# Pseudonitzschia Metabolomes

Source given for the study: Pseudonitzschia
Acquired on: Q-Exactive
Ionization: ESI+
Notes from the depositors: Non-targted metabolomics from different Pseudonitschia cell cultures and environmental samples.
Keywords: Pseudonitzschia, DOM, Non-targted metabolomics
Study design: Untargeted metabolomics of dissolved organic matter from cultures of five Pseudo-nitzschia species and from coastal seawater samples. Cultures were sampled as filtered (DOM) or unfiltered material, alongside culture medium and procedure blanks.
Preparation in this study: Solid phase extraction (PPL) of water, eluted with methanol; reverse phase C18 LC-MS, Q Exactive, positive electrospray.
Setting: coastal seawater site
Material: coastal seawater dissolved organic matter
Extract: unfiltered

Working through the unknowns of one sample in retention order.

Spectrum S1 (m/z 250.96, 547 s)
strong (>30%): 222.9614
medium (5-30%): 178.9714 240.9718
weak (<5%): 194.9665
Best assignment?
Reads as inorganic or metal-containing ion. Confidence 0.80.

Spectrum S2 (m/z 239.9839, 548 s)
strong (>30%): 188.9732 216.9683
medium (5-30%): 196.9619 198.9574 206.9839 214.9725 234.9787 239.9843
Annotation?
Reads as inorganic or metal-containing ion. Confidence 0.80.

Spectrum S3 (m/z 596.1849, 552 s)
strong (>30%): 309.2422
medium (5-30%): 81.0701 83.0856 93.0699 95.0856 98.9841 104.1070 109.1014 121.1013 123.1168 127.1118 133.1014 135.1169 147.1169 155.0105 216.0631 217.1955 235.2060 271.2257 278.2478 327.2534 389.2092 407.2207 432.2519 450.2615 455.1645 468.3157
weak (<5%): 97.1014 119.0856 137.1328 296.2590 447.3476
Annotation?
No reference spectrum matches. Formula: undetermined. Small ions: 147.1169 C11H15+, 135.1169 C10H15+, 133.1014 C10H13+, 127.1118 C8H15O+, 123.1168 C9H15+, 121.1013 C9H13+, 109.1014 C8H13+, 104.1070 C5H14NO+, 95.0856 C7H11+, 93.0699 C7H9+, 83.0856 C6H11+, 81.0701 C6H9+.

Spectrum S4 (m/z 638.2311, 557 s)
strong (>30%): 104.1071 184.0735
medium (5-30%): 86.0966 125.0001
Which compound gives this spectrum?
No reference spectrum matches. Formula: undetermined. Small ions: 104.1071 C5H14NO+, 86.0966 C5H12N+. Often a marker: 104.1071 (choline); isomers are possible.

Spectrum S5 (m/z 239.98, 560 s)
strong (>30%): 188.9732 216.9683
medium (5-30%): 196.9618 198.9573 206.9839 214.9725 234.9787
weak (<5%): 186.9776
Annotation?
Reads as inorganic or metal-containing ion. Confidence 0.80.

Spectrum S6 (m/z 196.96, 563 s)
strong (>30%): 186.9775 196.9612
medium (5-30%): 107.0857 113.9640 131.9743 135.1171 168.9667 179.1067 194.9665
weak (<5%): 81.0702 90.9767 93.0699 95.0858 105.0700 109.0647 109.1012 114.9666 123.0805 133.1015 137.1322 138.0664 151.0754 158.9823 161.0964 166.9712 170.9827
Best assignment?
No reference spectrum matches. Formula: undetermined.

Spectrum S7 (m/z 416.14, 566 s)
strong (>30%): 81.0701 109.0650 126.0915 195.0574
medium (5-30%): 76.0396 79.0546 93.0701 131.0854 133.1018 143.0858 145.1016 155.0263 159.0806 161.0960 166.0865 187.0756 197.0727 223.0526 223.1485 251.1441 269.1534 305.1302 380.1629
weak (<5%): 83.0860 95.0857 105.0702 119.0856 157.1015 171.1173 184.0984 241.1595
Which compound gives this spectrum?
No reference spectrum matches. Formula: undetermined. Small ions: 145.1016 C11H13+, 143.0858 C11H11+, 133.1018 C10H13+, 131.0854 C10H11+, 126.0915 C7H12NO+, 109.0650 C7H9O+, 93.0701 C7H9+, 81.0701 C6H9+, 79.0546 C6H7+, 76.0396 C2H6NO2+.

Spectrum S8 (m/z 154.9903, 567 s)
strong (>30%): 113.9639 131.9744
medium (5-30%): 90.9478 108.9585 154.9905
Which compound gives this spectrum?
Reads as inorganic or metal-containing ion. Confidence 0.80.

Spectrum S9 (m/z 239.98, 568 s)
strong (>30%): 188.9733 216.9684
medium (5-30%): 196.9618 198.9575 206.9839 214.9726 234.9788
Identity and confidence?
Reads as inorganic or metal-containing ion. Confidence 0.80.

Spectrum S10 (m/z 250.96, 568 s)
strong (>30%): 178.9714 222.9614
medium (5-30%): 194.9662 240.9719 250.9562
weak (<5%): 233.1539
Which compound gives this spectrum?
Reads as inorganic or metal-containing ion. Confidence 0.80.

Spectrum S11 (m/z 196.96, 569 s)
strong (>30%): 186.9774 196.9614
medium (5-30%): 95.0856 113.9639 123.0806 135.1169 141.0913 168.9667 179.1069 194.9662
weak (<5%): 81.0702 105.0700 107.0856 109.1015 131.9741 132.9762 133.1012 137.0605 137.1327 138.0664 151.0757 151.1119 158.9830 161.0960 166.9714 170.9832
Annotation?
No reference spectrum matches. Formula: undetermined.

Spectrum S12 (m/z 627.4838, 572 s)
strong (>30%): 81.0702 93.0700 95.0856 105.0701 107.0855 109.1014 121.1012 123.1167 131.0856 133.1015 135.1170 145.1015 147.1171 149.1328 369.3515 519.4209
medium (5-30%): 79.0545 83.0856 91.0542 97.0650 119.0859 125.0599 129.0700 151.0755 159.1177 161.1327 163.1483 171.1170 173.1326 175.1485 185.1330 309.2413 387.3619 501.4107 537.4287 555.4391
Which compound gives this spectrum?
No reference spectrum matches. Formula: undetermined. Small ions: 173.1326 C13H17+, 171.1170 C13H15+, 163.1483 C12H19+, 161.1327 C12H17+, 159.1177 C12H15+, 149.1328 C11H17+, 147.1171 C11H15+, 145.1015 C11H13+, 135.1170 C10H15+, 133.1015 C10H13+, 131.0856 C10H11+, 129.0700 C10H9+, 125.0599 C7H9O2+, 123.1167 C9H15+, 121.1012 C9H13+, 119.0859 C9H11+, 109.1014 C8H13+, 107.0855 C8H11+, 105.0701 C8H9+, 97.0650 C6H9O+, 95.0856 C7H11+, 93.0700 C7H9+, 91.0542 C7H7+, 83.0856 C6H11+, 81.0702 C6H9+, 79.0545 C6H7+. Often a marker: 91.0542 (benzyl or tropylium); isomers are possible.

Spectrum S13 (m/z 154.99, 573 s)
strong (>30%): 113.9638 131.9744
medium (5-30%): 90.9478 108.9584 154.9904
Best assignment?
Reads as inorganic or metal-containing ion. Confidence 0.80.

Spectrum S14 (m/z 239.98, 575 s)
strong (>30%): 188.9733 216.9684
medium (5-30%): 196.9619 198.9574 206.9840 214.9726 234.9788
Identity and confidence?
Reads as inorganic or metal-containing ion. Confidence 0.80.

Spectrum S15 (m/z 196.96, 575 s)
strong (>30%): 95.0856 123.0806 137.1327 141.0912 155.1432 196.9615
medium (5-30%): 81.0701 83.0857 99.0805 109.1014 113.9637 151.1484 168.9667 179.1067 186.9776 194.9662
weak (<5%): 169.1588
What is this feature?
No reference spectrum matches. Formula: undetermined.

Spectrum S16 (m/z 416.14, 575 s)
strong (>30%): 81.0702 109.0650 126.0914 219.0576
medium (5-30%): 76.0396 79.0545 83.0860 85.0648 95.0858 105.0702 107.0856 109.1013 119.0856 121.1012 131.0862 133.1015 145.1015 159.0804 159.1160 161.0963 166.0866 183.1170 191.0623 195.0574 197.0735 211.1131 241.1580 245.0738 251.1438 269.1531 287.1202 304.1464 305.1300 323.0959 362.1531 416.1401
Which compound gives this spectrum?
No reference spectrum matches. Formula: undetermined. Small ions: 145.1015 C11H13+, 133.1015 C10H13+, 131.0862 C10H11+, 126.0914 C7H12NO+, 121.1012 C9H13+, 119.0856 C9H11+, 109.1013 C8H13+, 109.0650 C7H9O+, 107.0856 C8H11+, 105.0702 C8H9+, 95.0858 C7H11+, 85.0648 C5H9O+, 83.0860 C6H11+, 81.0702 C6H9+, 79.0545 C6H7+, 76.0396 C2H6NO2+.
